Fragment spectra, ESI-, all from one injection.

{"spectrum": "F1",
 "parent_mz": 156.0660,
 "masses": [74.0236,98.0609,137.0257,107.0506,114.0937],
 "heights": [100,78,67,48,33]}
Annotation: C7H10NO3-; most likely C7H11NO3 as [M-H]-. No structure assigned. Retention time: 2.2 min. CE 15.
Assigned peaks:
- 98.0609 = C5H8NO- loss of C2H2O2
- 74.0236 = C2H4NO2- loss of C5H6O

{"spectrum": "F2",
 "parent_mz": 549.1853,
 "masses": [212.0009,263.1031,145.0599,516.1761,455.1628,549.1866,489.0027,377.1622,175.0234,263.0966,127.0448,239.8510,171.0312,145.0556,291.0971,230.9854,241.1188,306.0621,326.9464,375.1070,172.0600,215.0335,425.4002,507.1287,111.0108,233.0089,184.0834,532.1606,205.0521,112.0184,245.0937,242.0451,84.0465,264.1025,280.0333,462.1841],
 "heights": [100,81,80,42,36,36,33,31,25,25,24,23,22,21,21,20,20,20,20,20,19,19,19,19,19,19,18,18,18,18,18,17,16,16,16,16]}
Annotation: Precursor loses NH3 to 532.1606. Retention time: 2.5 min. CE 15.

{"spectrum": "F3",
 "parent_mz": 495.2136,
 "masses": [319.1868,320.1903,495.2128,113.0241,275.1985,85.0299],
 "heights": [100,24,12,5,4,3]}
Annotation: Tentative formulas, best first: C27H31N2O7- (score 0.22, explains 95%). Retention time: 3.0 min. CE 15.

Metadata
Mass spectrometer: Waters SYNAPT G2-S
